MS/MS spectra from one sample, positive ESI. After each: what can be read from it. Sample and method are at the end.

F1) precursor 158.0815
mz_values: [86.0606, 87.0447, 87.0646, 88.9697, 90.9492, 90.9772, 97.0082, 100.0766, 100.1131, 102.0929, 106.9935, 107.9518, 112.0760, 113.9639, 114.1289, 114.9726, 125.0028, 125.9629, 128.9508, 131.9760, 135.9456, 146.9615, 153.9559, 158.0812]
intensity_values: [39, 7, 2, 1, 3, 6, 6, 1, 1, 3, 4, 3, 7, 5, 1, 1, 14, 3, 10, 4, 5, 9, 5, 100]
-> Likely inorganic or metal-containing ion. A better scan would help confirm this. Estimated probability 0.77. Retention 286 s.

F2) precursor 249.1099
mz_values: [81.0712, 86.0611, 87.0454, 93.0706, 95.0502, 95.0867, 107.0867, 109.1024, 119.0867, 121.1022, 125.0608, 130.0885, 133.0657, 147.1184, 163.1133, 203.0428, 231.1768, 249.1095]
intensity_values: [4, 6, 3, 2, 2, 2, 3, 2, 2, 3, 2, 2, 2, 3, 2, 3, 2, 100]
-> Best ion formula, uncertain: C12H18NaO4+. A better scan would help confirm this. Retention 289 s.

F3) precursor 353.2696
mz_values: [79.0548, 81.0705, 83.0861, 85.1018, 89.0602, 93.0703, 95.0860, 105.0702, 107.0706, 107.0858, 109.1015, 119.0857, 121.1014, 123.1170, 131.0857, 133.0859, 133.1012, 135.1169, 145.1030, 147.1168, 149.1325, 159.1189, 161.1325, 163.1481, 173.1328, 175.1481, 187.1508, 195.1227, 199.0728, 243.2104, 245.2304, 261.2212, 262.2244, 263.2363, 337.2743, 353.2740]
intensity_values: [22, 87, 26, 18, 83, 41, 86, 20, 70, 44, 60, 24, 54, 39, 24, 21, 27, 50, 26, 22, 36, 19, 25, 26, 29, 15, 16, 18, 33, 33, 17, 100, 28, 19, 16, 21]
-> A weak lead: MG 18:3, C21H36O4, [M+H]+. Estimated probability 0.59. Retention 316 s.

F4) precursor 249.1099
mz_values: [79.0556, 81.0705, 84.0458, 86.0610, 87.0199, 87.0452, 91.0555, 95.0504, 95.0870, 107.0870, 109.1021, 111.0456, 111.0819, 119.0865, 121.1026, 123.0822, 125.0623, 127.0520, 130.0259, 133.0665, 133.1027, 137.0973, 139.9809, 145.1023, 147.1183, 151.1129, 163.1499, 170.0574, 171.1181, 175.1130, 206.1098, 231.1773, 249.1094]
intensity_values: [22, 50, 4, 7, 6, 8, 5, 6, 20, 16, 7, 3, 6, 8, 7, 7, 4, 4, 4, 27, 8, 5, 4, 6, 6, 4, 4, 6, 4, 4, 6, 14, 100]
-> Peaks explained: 119.0865 C9H11+, 81.0705 C6H9+. Best ion formula, uncertain: C12H18NaO4+. Retention 301 s.

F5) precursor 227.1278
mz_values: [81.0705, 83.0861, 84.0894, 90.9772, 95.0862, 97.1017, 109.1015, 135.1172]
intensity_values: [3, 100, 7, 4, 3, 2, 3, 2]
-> [M+H]+ of C12H18O4; a weak lead is 1,6-Bis(acryloyloxy)hexane, C=CC(=O)OCCCCCCOC(=O)C=C or something close to it. Estimated probability 0.54. Retention 289 s.
Chance of each structure for C12H18O4 [M+H]+: 1,6-Bis(acryloyloxy)hexane, C=CC(=O)OCCCCCCOC(=O)C=C 0.47; (3-methyl-5-prop-2-enoyloxypentyl) prop-2-enoate, C=CC(=O)OCCC(C)CCOC(=O)C=C 0.08; 5-prop-2-enoyloxyhexyl prop-2-enoate, C=CC(=O)OCCCCC(C)OC(=O)C=C 0.04; 2-prop-2-enoyloxyhexyl prop-2-enoate, C=CC(=O)OCC(CCCC)OC(=O)C=C 0.04; none of these 0.37

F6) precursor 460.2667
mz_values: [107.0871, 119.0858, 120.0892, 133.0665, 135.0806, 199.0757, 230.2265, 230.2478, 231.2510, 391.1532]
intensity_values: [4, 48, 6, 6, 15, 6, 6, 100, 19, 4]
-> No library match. No formula scored well. By mass alone: 135.0806 C9H11O+, 119.0858 C9H11+. Retention 284 s.

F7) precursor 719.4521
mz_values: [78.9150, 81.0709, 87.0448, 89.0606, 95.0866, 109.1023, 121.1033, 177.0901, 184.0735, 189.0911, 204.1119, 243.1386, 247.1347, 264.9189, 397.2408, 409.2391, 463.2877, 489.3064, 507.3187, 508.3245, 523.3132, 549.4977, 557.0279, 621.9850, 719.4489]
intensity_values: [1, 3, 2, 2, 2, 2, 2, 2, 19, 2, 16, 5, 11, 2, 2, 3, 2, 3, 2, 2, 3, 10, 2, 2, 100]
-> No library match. No formula scored well. By mass alone: 89.0606 C4H9O2+, 87.0448 C4H7O2+. Retention 299 s.

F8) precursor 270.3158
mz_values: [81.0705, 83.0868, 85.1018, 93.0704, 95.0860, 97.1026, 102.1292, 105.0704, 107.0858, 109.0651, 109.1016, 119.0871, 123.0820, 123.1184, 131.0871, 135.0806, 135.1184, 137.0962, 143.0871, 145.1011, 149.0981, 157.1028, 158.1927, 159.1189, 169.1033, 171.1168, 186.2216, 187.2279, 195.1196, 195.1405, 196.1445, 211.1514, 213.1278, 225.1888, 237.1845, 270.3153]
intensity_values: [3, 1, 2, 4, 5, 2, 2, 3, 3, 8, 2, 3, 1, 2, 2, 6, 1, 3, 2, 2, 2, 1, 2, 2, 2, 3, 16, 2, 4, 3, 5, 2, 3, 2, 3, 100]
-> Main product ions: 186.2216 C12H28N+, 85.1018 C6H13+. Ion formula C18H40N+; adduct and structure open. Retention 298 s.

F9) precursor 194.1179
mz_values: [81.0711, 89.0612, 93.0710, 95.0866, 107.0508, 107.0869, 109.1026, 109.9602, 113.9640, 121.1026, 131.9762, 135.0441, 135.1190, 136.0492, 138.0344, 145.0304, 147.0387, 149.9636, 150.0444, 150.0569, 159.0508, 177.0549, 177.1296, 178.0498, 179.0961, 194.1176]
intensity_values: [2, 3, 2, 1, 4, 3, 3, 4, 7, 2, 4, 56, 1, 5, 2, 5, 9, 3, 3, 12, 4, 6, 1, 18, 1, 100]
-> Ion formula C11H16NO2+; adduct and structure open. A better scan would help confirm this. Estimated probability 0.95. Retention 285 s.

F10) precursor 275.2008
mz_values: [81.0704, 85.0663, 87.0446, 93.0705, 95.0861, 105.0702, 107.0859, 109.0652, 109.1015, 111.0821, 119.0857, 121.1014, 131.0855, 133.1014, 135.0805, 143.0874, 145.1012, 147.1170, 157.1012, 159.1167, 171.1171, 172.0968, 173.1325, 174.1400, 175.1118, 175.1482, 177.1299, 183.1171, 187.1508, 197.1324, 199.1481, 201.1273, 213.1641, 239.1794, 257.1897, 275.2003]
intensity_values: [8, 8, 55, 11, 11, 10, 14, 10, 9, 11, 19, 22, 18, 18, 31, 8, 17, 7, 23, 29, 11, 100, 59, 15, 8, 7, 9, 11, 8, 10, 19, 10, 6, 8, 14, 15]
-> Fragments: 173.1325 C13H17+, 87.0446 C4H7O2+. C18H27O2+; most likely C18H26O2 as [M+H]+. No structure assigned. Estimated probability 0.73. Retention 285 s.

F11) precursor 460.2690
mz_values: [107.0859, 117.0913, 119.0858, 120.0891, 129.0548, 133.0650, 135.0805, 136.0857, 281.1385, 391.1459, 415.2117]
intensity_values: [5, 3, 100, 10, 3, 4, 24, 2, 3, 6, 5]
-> C26H38NO6+; most likely C26H34O6 as [M+NH4]+. No structure assigned. A better scan would help confirm this. Estimated probability 0.74. Retention 298 s.

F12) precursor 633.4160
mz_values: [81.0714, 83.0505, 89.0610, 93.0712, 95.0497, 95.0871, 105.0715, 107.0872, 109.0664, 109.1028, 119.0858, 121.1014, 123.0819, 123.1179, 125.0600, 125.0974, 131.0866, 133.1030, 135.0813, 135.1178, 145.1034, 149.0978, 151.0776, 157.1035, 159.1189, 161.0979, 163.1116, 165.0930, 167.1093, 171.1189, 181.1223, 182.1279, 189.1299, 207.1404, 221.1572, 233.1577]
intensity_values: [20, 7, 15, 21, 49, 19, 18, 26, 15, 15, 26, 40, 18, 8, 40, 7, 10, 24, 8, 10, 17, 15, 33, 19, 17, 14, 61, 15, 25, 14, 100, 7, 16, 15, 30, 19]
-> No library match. No formula scored well. By mass alone: 135.0813 C9H11O+, 125.0600 C7H9O2+, 121.1014 C9H13+, 119.0858 C9H11+, 95.0497 C6H7O+. Retention 301 s.

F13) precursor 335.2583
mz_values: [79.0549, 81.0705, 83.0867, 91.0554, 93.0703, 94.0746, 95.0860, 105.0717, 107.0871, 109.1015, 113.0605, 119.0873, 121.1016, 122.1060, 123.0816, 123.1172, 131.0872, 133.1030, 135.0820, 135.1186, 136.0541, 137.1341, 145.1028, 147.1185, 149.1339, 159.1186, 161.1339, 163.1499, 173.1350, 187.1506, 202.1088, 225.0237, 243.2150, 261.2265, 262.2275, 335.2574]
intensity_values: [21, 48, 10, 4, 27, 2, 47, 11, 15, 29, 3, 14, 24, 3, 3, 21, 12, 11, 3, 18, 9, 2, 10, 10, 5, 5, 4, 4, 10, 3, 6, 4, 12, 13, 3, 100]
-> Ion formula C21H35O3+; adduct and structure open. A better scan would help confirm this. Estimated probability 0.98. Retention 292 s.

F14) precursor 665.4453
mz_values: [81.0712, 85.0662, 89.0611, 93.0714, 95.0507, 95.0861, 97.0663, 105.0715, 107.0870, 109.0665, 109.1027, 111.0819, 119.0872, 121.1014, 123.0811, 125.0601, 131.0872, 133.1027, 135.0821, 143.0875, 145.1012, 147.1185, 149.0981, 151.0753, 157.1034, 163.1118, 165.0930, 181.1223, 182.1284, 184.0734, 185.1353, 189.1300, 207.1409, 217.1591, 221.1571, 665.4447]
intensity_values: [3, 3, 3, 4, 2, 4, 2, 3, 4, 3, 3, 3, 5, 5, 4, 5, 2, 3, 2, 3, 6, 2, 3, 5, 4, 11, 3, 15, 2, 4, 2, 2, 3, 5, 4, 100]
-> Ion formula C32H66NaO12+; adduct and structure open. This ion alone may not settle the call. Retention 313 s.

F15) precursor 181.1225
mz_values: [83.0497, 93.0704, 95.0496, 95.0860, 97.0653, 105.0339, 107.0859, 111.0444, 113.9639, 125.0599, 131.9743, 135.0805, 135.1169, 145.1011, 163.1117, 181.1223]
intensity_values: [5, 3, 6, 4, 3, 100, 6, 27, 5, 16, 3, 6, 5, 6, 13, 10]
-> Main product ions: 163.1117 C11H15O+, 125.0599 C7H9O2+, 111.0444 C6H7O2+, 107.0859 C8H11+. C11H17O2+; most likely C11H16O2 as [M+H]+. No structure assigned. Some main peaks are unassigned, so the spectrum may be mixed. Retention 298 s.

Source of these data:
Source: Zea mays
Mass spectrometer: Q-Exactive
Health: infected
Method: Q-Exactive LC-MS/MS
Dataset: 3D-Maize I
